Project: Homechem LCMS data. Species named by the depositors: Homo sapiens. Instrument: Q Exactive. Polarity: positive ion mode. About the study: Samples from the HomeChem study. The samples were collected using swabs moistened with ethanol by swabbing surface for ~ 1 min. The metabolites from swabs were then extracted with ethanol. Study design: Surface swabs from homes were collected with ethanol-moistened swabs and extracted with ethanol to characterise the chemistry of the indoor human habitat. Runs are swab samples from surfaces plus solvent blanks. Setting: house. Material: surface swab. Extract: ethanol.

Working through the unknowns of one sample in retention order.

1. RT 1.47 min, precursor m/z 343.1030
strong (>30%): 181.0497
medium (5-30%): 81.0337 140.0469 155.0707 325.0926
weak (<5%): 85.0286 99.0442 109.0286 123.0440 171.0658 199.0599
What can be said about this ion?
[M+H-H2O]+ of C15H20O10; a weak lead is COc1cc(C(=O)OCC2OC(O)C(O)C(O)C2O)cc(OC)c1O or something close to it. Likely class: Tannins. Confidence 0.59.
Peak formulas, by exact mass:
81.0337: C5H5O+
109.0286: C6H5O2+
140.0469: C7H8O3+•
155.0707: C8H11O3+
171.0658: C8H11O4+
181.0497: C9H9O4+
325.0926: C15H17O8+ loss of H2O
Possible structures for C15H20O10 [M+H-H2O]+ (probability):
COc1cc(C(=O)OCC2OC(O)C(O)C(O)C2O)cc(OC)c1O: 59%
Benzoic acid + 1O, 2MeO, O-Hex, COc1cc(C(=O)OC2OC(CO)C(O)C(O)C2O)cc(OC)c1O: 5%
something else: 36%

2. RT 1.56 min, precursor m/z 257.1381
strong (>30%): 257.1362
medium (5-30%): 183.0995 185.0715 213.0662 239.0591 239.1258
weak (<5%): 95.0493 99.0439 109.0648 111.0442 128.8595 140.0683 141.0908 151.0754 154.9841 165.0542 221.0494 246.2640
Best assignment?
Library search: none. No formula scored well. Low-mass fragments fit 111.0442 C6H7O2+, 109.0648 C7H9O+, 95.0493 C6H7O+.

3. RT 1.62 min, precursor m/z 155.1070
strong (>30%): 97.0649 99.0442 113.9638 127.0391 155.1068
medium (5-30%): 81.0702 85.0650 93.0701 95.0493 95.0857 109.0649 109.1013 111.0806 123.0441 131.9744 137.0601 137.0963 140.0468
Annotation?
C9H15O2+; most likely C9H14O2 as [M+H]+. No structure assigned. Confidence 0.84.
Peak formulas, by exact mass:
81.0702: C6H9+ loss of C3H6O2
85.0650: C5H9O+ loss of C4H6O
93.0701: C7H9+ loss of C2H6O2
95.0493: C6H7O+ loss of C3H8O
95.0857: C7H11+ loss of C2H4O2
97.0649: C6H9O+ loss of C3H6O
99.0442: C5H7O2+ loss of C4H8
109.0649: C7H9O+ loss of C2H6O
109.1013: C8H13+ loss of CH2O2
111.0806: C7H11O+ loss of C2H4O
137.0963: C9H13O+ loss of H2O
155.1068: C9H15O2+ precursor

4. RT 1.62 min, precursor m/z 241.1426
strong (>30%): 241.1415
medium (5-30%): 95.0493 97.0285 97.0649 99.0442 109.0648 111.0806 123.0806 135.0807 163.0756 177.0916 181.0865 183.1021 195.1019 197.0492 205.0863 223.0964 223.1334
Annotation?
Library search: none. No formula scored well. Low-mass fragments fit 135.0807 C9H11O+, 123.0806 C8H11O+, 111.0806 C7H11O+, 109.0648 C7H9O+, 99.0442 C5H7O2+, 97.0649 C6H9O+, 97.0285 C5H5O2+, 95.0493 C6H7O+.

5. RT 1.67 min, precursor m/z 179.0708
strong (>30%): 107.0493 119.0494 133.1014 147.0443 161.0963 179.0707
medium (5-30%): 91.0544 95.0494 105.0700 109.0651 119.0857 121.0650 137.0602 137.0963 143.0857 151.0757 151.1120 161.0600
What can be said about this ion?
[M+H]+ of C10H10O3; a weak lead is Methyl 4-hydroxycinnamate, COC(=O)C=Cc1ccc(O)cc1 or something close to it. Confidence 0.53.
Peak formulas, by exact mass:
91.0544: C7H7+ loss of C3H4O3
95.0494: C6H7O+ loss of C4H4O2
105.0700: C8H9+ loss of C2H2O3
107.0493: C7H7O+ loss of C3H4O2
109.0651: C7H9O+ loss of C3H2O2
119.0494: C8H7O+ loss of C2H4O2
121.0650: C8H9O+ loss of C2H2O2
137.0602: C8H9O2+ loss of C2H2O
147.0443: C9H7O2+ loss of CH4O
151.0757: C9H11O2+ loss of CO
161.0600: C10H9O2+ loss of H2O
179.0707: C10H11O3+ precursor
Possible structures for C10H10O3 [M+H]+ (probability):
Methyl 4-hydroxycinnamate, COC(=O)C=Cc1ccc(O)cc1: 33%
Coniferyl aldehyde, COc1cc(C=CC=O)ccc1O: 7%
something else: 60%

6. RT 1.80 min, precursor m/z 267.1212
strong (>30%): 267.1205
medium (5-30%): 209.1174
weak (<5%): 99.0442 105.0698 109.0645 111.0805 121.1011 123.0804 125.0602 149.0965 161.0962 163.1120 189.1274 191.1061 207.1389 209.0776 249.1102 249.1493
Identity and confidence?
C12H20NaO5+; most likely C12H20O5 as [M+Na]+. No structure assigned. Confidence 0.74.
Peak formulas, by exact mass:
99.0442: C5H7O2+
105.0698: C8H9+
109.0645: C7H9O+
111.0805: C7H11O+
121.1011: C9H13+
123.0804: C8H11O+
125.0602: C7H9O2+
149.0965: C10H13O+
161.0962: C11H13O+
163.1120: C11H15O+
191.1061: C12H15O2+ loss of H5NaO3
209.1174: C12H17O3+ loss of H3NaO2
249.1102: C12H18NaO4+ loss of H2O
267.1205: C12H20NaO5+ precursor

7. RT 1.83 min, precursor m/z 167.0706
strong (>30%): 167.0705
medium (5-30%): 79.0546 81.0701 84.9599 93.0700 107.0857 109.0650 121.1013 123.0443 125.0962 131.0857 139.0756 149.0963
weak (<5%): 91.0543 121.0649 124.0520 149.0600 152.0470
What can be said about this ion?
C9H11O3+; most likely C9H10O3 as [M+H]+. No structure assigned. Confidence 0.85.
Peak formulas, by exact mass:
79.0546: C6H7+ loss of C3H4O3
81.0701: C6H9+ loss of C3H2O3
91.0543: C7H7+ loss of C2H4O3
93.0700: C7H9+ loss of C2H2O3
109.0650: C7H9O+ loss of C2H2O2
121.0649: C8H9O+ loss of CH2O2
123.0443: C7H7O2+ loss of C2H4O
124.0520: C7H8O2+•
139.0756: C8H11O2+ loss of CO
149.0600: C9H9O2+ loss of H2O
152.0470: C8H8O3+•
167.0705: C9H11O3+ precursor

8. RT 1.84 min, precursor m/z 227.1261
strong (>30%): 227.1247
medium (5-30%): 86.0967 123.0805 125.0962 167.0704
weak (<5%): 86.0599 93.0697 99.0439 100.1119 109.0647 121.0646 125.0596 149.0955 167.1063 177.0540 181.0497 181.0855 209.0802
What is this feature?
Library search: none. No formula scored well. Low-mass fragments fit 125.0962 C8H13O+, 123.0805 C8H11O+, 93.0697 C7H9+, 86.0967 C5H12N+. Possible markers: 86.0967 (leucine or isoleucine immonium).

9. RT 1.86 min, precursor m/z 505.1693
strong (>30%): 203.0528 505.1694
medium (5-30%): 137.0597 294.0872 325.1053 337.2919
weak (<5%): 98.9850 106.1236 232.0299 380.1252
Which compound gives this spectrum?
[M+Na]+ of C23H30O11; a weak lead is Hovetrichoside A, COc1cc(C(CO)C(OC2OC(CO)C(O)C(O)C2O)c2ccc(O)c(OC)c2)ccc1O or something close to it. Likely class: Stilbenes. Confidence 0.60.
Peak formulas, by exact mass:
137.0597: C8H9O2+
203.0528: C6H12NaO6+
325.1053: C17H18NaO5+
505.1694: C23H30NaO11+ precursor
Possible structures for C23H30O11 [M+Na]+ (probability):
Hovetrichoside A, COc1cc(C(CO)C(OC2OC(CO)C(O)C(O)C2O)c2ccc(O)c(OC)c2)ccc1O: 60%
something else: 40%

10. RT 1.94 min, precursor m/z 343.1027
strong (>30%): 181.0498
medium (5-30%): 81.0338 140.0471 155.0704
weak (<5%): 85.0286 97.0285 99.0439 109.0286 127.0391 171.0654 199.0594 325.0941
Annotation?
[M+H-H2O]+ of C15H20O10; a weak lead is COc1cc(C(=O)OCC2OC(O)C(O)C(O)C2O)cc(OC)c1O or something close to it. Likely class: Tannins. Confidence 0.59.
Peak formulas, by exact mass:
81.0338: C5H5O+
140.0471: C7H8O3+•
155.0704: C8H11O3+
181.0498: C9H9O4+
Possible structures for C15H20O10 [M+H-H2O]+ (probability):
COc1cc(C(=O)OCC2OC(O)C(O)C(O)C2O)cc(OC)c1O: 59%
Benzoic acid + 1O, 2MeO, O-Hex, COc1cc(C(=O)OC2OC(CO)C(O)C(O)C2O)cc(OC)c1O: 5%
something else: 36%

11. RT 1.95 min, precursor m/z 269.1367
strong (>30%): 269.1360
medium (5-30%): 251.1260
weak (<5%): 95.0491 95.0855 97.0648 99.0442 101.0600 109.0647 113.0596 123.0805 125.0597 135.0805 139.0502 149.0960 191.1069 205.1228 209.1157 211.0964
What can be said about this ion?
Ion formula probably C12H22NaO5+. Confidence 0.77.
Peak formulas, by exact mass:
95.0491: C6H7O+
95.0855: C7H11+
97.0648: C6H9O+
99.0442: C5H7O2+
101.0600: C5H9O2+
109.0647: C7H9O+
113.0596: C6H9O2+
123.0805: C8H11O+
125.0597: C7H9O2+
135.0805: C9H11O+
149.0960: C10H13O+
191.1069: C12H15O2+ loss of H7NaO3
209.1157: C10H18NaO3+ loss of C2H4O2
251.1260: C12H20NaO4+ loss of H2O
269.1360: C12H22NaO5+ precursor

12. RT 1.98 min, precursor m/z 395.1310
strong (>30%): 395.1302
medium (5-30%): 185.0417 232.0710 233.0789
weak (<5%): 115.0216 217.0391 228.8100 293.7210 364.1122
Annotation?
Likely Syringin, COc1cc(C=CCO)cc(OC)c1OC1OC(CO)C(O)C(O)C1O or a close isomer (C17H24O9, [M+Na]+). Confidence 0.90.
Peak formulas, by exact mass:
185.0417: C6H10NaO5+
232.0710: C11H13NaO4+•
233.0789: C11H14NaO4+
364.1122: C16H21NaO8+•
395.1302: C17H24NaO9+ precursor
Possible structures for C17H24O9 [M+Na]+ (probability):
Syringin, COc1cc(C=CCO)cc(OC)c1OC1OC(CO)C(O)C(O)C1O: 90%
something else: 10%

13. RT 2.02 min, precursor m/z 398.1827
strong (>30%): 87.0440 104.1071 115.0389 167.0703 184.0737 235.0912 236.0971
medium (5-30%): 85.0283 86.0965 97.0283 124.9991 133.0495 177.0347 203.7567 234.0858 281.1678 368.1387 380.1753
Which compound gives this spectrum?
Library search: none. No formula scored well. Low-mass fragments fit 115.0389 C5H7O3+, 104.1071 C5H14NO+, 87.0440 C4H7O2+, 86.0965 C5H12N+, 85.0283 C4H5O2+. Possible markers: 104.1071 (choline).

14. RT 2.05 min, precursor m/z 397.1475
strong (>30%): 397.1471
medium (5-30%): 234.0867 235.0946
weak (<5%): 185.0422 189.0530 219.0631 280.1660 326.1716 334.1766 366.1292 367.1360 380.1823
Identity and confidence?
[M+Na]+ of C17H26O9; a weak lead is Dihydrosyringin, COc1cc(CCCO)cc(OC)c1OC1OC(CO)C(O)C(O)C1O or something close to it. Likely class: Organooxygen compounds. Confidence 0.54.
Peak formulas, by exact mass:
185.0422: C6H10NaO5+
219.0631: C10H12NaO4+
234.0867: C11H15NaO4+•
235.0946: C11H16NaO4+
367.1360: C16H24NaO8+ loss of CH2O
397.1471: C17H26NaO9+ precursor
Possible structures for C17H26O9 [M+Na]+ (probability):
Dihydrosyringin, COc1cc(CCCO)cc(OC)c1OC1OC(CO)C(O)C(O)C1O: 54%
something else: 46%

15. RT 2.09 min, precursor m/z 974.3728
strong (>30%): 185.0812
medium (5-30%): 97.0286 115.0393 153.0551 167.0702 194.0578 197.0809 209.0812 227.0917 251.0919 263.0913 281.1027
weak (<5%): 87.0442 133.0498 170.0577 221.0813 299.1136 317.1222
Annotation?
Ion formula probably C40H64NO26+. Confidence 0.67.
Peak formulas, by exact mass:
97.0286: C5H5O2+
115.0393: C5H7O3+
133.0498: C5H9O4+
153.0551: C8H9O3+
167.0702: C9H11O3+
185.0812: C9H13O4+
194.0578: C10H10O4+•
197.0809: C10H13O4+
209.0812: C11H13O4+
227.0917: C11H15O5+
251.0919: C13H15O5+
263.0913: C14H15O5+
281.1027: C14H17O6+

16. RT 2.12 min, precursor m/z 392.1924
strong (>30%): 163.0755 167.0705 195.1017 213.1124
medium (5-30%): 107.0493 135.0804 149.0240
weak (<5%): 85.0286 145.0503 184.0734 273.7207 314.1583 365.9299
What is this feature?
[M+NH4]+ of C17H26O9; a weak lead is Dihydrosyringin, COc1cc(CCCO)cc(OC)c1OC1OC(CO)C(O)C(O)C1O or something close to it. Confidence 0.61.
Peak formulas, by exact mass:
85.0286: C4H5O2+
107.0493: C7H7O+
135.0804: C9H11O+
149.0240: C8H5O3+
163.0755: C10H11O2+
167.0705: C9H11O3+
195.1017: C11H15O3+
213.1124: C11H17O4+
Possible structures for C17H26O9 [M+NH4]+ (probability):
Dihydrosyringin, COc1cc(CCCO)cc(OC)c1OC1OC(CO)C(O)C(O)C1O: 61%
something else: 39%

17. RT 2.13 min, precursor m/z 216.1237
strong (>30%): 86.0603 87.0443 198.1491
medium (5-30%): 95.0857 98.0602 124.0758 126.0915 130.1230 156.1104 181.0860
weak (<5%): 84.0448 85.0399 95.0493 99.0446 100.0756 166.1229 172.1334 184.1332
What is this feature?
Composition C10H18NO4+; not identified further. Likely class: Carboxylic acids and derivatives. Confidence 0.91.
Peak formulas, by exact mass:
84.0448: C4H6NO+
86.0603: C4H8NO+
87.0443: C4H7O2+
95.0857: C7H11+
98.0602: C5H8NO+
99.0446: C5H7O2+
124.0758: C7H10NO+ loss of C3H8O3
126.0915: C7H12NO+ loss of C3H6O3
130.1230: C7H16NO+ loss of C3H2O3
181.0860: C10H13O3+ loss of H2O + NH3

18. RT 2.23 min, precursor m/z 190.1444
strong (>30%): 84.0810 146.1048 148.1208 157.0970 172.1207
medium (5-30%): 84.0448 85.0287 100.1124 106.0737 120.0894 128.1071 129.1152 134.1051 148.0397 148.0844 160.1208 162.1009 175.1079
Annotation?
Composition C9H20NO3+; not identified further. This scan alone may not settle the call.

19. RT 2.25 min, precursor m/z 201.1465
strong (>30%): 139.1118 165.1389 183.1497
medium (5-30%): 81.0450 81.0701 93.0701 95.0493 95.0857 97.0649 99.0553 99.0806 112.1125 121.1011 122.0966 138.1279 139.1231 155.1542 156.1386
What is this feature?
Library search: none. No formula scored well. Low-mass fragments fit 156.1386 C9H18NO+, 155.1542 C9H19N2+, 139.1231 C8H15N2+.

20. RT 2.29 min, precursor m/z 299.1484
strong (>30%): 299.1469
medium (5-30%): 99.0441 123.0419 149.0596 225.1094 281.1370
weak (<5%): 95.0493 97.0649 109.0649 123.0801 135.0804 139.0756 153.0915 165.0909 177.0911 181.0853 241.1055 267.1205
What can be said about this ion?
Ion formula probably C13H24NaO6+. Confidence 0.74.
Peak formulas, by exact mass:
95.0493: C6H7O+
97.0649: C6H9O+
99.0441: C5H7O2+
109.0649: C7H9O+
123.0419: C5H8NaO2+
123.0801: C8H11O+
135.0804: C9H11O+
139.0756: C8H11O2+
149.0596: C9H9O2+
153.0915: C9H13O2+
165.0909: C10H13O2+
177.0911: C11H13O2+
181.0853: C10H13O3+
225.1094: C10H18NaO4+ loss of C3H6O2
241.1055: C10H18NaO5+ loss of C3H6O
267.1205: C12H20NaO5+ loss of CH4O
281.1370: C13H22NaO5+ loss of H2O
299.1469: C13H24NaO6+ precursor

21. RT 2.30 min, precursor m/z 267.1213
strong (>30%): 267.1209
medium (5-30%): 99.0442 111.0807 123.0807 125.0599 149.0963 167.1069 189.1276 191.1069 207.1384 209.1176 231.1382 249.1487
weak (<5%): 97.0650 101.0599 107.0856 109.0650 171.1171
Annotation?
C12H20NaO5+; most likely C12H20O5 as [M+Na]+. No structure assigned. Confidence 0.87.
Peak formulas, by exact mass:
97.0650: C6H9O+
99.0442: C5H7O2+
101.0599: C5H9O2+
107.0856: C8H11+
109.0650: C7H9O+
111.0807: C7H11O+
123.0807: C8H11O+
125.0599: C7H9O2+
149.0963: C10H13O+
167.1069: C10H15O2+
191.1069: C12H15O2+ loss of H5NaO3
209.1176: C12H17O3+ loss of H3NaO2
267.1209: C12H20NaO5+ precursor

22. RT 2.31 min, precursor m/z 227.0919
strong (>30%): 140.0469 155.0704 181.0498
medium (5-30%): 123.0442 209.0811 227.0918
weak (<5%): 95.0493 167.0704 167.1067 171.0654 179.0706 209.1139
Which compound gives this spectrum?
[M+H]+ of C11H14O5; a weak lead is COc1cc(C(=O)CCO)cc(OC)c1O or something close to it. Likely class: Organooxygen compounds. Confidence 0.50.
Peak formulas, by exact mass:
123.0442: C7H7O2+
140.0469: C7H8O3+•
155.0704: C8H11O3+ loss of C3H4O2
167.0704: C9H11O3+ loss of C2H4O2
181.0498: C9H9O4+ loss of C2H6O
209.0811: C11H13O4+ loss of H2O
227.0918: C11H15O5+ precursor
Possible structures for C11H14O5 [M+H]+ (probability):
COc1cc(C(=O)CCO)cc(OC)c1O: 40%
something else: 60%

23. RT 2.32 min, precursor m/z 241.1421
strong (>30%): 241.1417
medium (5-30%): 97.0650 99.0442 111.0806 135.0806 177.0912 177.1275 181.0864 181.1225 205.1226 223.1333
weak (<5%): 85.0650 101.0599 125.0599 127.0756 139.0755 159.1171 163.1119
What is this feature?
Ion formula probably C11H22NaO4+. This ion alone may not settle the call. Confidence 0.50.
Peak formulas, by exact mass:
85.0650: C5H9O+
97.0650: C6H9O+
99.0442: C5H7O2+
101.0599: C5H9O2+
111.0806: C7H11O+
125.0599: C7H9O2+
127.0756: C7H11O2+
135.0806: C9H11O+
139.0755: C8H11O2+
163.1119: C11H15O+ loss of H7NaO3
181.1225: C11H17O2+ loss of H5NaO2
241.1417: C11H22NaO4+ precursor

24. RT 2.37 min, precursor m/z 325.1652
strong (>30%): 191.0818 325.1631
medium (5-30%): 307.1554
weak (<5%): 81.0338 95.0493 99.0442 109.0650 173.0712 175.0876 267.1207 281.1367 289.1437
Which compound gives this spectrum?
Likely metal adduct ion. Confidence 0.65.

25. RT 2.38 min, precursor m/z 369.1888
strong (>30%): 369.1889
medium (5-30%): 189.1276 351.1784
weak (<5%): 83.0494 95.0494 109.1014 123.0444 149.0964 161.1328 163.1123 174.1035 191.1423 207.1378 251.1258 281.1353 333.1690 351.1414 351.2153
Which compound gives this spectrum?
Ion formula probably C14H29N2O9+. This scan alone may not settle the call. Confidence 0.58.
Peak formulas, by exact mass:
83.0494: C5H7O+
95.0494: C6H7O+
109.1014: C8H13+
123.0444: C7H7O2+
149.0964: C10H13O+
161.1328: C12H17+
163.1123: C11H15O+
174.1035: C12H14O+•
189.1276: C13H17O+
207.1378: C13H19O2+
281.1353: C10H21N2O7+ loss of C4H8O2
369.1889: C14H29N2O9+ precursor
Possible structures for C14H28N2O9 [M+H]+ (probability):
NC(=O)NC(=O)OCCOCCOCCOCCOCCOCCO (in silico): 11%
something else: 89%
